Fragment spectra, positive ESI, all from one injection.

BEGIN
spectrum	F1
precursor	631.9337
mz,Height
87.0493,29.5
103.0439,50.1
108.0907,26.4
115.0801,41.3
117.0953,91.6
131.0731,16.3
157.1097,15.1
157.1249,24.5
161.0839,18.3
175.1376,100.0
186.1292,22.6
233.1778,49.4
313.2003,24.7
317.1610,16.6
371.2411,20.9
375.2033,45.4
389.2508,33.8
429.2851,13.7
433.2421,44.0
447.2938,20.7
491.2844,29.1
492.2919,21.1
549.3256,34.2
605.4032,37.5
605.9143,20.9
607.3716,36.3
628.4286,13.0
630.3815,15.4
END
Not annotated. Eluted at 8.0 min.

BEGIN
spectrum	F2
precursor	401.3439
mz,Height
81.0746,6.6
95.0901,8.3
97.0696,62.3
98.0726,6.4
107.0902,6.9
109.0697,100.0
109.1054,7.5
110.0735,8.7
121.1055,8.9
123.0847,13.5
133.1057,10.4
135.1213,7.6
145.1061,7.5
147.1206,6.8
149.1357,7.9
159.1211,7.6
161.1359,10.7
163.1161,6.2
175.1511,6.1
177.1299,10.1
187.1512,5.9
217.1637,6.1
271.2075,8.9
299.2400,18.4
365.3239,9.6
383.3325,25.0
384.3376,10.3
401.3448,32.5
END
Likely formula C27H44O2 ([M+H]+, ion C27H45O2+). Much of the strong signal is not assigned to this ion. Eluted at 8.2 min.

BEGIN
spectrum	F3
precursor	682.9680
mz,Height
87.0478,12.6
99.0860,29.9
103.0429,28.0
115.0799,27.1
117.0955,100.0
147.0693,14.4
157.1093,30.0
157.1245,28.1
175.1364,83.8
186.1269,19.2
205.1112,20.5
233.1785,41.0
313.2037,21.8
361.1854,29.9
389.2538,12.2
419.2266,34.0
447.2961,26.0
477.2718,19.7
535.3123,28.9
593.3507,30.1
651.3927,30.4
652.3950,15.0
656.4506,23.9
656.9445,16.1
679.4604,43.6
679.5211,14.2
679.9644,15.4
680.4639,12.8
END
No confident match or formula. Eluted at 8.2 min.

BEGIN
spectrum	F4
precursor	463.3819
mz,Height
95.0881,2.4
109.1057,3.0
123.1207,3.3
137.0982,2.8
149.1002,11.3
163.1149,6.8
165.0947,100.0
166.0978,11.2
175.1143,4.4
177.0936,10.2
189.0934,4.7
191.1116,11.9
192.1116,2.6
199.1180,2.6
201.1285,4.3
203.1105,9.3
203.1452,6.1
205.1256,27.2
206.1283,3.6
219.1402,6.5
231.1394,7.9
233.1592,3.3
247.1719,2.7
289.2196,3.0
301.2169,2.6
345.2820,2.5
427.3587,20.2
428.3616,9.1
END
Tentative composition C29H51O4+. This ion alone may not settle the call. Much of the strong signal is not assigned to this ion. Eluted at 8.3 min.

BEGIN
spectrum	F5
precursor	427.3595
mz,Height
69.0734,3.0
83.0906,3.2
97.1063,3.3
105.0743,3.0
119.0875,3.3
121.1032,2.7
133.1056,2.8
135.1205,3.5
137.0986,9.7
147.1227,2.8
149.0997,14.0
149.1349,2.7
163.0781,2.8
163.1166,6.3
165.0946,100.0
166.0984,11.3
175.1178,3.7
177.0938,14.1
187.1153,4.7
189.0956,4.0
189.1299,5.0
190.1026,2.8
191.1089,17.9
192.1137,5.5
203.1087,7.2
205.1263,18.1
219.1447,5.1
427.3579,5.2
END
Ion formula C29H47O2+; adduct and structure open. A better scan would help confirm this. Much of the strong signal is not assigned to this ion. Eluted at 8.4 min.

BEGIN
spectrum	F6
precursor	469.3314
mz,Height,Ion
187.0390,100.0,C9H8NaO3+
188.0442,15.3,
205.0498,5.2,C9H10NaO4+
469.3298,30.3,C28H46NaO4+ precursor
END
Tentative composition C28H46NaO4+. This ion alone may not settle the call. Eluted at 8.5 min.

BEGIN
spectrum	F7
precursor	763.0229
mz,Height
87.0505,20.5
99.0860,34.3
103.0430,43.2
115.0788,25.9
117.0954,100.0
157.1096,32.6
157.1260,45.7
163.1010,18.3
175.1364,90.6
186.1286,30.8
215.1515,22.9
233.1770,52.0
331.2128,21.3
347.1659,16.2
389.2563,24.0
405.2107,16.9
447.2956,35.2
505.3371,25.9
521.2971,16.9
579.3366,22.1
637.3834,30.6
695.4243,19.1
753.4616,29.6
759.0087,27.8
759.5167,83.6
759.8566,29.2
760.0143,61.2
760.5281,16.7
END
Not annotated. Eluted at 8.6 min.

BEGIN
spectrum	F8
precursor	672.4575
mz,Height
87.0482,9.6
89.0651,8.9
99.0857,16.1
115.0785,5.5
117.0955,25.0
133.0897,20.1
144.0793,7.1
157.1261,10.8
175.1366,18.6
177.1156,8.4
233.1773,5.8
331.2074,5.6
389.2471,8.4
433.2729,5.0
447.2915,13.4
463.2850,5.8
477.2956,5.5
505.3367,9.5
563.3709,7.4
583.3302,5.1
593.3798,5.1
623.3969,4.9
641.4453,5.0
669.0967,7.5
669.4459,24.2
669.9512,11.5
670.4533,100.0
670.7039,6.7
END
Tentative composition C32H66NO13+. The call may need more than this one scan. Much of the strong signal is not assigned to this ion. Eluted at 8.9 min.

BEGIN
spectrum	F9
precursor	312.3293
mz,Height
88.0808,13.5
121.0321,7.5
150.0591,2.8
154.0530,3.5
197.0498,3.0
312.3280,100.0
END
Ion formula C20H42NO+; adduct and structure open. A better scan would help confirm this. Eluted at 9.0 min.

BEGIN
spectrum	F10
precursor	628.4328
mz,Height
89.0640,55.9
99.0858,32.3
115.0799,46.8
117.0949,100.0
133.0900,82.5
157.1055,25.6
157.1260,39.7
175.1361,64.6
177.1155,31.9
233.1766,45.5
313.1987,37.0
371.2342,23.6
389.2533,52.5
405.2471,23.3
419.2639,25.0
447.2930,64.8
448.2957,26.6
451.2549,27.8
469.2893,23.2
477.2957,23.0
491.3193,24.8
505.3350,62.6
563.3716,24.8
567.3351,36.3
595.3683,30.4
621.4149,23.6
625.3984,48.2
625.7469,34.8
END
Likely siloxane background ion. A better scan would help confirm this. Eluted at 9.0 min.

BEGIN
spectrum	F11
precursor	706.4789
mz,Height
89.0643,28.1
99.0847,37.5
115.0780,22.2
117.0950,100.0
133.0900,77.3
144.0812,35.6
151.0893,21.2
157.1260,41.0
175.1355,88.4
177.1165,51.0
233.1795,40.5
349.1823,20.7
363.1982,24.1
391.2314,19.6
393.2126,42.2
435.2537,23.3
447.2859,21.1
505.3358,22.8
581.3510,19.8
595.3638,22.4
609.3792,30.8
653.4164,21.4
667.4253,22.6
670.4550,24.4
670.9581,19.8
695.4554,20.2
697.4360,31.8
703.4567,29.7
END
Tentative composition C36H68NO12+. The call may need more than this one scan. Eluted at 9.0 min.

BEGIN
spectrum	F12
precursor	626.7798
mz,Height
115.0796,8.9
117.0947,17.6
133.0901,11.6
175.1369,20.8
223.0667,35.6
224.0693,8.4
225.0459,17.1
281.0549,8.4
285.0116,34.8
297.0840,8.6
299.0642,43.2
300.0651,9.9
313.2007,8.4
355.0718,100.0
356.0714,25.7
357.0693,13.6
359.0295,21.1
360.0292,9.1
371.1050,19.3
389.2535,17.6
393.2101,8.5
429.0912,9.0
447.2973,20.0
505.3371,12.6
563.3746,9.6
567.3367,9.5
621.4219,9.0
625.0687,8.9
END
Likely siloxane background ion. Eluted at 9.0 min.

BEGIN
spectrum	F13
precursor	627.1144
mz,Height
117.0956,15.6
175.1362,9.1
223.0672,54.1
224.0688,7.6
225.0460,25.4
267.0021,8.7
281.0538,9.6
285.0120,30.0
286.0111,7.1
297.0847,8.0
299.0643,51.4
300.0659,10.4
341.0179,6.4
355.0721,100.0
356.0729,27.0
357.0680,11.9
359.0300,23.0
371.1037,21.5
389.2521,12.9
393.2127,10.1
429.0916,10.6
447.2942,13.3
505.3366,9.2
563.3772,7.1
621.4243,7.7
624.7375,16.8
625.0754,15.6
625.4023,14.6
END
Likely siloxane background ion. Eluted at 9.1 min.

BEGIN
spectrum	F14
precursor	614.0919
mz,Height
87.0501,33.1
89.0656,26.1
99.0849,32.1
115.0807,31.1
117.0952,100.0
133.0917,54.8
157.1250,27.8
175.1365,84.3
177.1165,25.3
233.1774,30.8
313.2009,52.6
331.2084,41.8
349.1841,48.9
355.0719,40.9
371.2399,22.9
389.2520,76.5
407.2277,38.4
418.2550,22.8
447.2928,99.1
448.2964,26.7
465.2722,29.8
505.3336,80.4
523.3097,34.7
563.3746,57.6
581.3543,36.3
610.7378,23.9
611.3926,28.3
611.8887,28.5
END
Not annotated. Eluted at 9.1 min.

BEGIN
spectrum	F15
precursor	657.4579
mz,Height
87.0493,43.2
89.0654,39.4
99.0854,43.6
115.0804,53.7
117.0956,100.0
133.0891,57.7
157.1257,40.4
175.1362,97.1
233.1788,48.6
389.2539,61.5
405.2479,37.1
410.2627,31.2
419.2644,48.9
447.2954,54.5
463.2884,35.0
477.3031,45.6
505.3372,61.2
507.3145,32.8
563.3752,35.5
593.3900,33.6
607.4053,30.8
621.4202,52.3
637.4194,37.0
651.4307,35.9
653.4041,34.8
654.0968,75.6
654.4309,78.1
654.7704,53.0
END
Tentative composition C34H66NaO10+. The call may need more than this one scan. Much of the strong signal is not assigned to this ion. Eluted at 9.6 min.

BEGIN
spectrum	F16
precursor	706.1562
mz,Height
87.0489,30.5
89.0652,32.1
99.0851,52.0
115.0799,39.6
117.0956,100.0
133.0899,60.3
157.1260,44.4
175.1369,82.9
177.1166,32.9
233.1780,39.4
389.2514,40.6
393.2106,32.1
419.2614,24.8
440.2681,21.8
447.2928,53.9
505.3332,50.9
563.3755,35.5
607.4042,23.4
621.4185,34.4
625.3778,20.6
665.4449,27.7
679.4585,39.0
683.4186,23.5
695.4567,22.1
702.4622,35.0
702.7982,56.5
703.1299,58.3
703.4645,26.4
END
No annotation. Eluted at 9.7 min.

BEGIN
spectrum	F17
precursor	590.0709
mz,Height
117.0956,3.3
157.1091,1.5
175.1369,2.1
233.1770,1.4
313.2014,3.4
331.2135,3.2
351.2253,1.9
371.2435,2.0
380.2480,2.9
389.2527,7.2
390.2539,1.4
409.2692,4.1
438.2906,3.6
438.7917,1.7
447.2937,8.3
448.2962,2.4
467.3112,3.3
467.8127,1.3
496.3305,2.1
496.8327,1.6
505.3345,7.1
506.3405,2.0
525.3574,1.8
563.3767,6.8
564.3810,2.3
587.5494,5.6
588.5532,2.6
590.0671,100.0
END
Likely inorganic or metal-containing ion. A better scan would help confirm this. Eluted at 10.1 min.

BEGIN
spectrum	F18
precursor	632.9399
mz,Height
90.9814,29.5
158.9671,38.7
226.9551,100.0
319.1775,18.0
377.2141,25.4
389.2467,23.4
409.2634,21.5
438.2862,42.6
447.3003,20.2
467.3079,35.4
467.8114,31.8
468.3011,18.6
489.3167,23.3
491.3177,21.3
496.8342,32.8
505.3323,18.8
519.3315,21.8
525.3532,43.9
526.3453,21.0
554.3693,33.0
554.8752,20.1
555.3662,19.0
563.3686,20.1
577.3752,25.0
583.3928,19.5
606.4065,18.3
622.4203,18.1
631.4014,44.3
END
Likely inorganic or metal-containing ion. A better scan would help confirm this. Eluted at 12.0 min.

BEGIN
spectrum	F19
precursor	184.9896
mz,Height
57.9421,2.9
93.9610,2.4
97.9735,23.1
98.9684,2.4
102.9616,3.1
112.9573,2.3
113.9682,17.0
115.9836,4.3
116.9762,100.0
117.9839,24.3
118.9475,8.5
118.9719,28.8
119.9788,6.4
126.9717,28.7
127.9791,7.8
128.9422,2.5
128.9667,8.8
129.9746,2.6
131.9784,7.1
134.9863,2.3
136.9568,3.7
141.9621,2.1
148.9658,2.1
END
Likely inorganic or metal-containing ion. Eluted at 12.4 min.

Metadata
Sample origin: Mus musculus
MS platform: impact
Latitude and longitude as deposited: 32.84 N, 117.26 W
Infection phase: post
Method: LC-MS C18 positive ESI, maXis Impact
Extract: 50% methanol
Health: Chagas disease (infected)
Treatment: Trypanosoma cruzi infection (CL+Luc)
Time: day 3 post-infection
Material: feces
Accession: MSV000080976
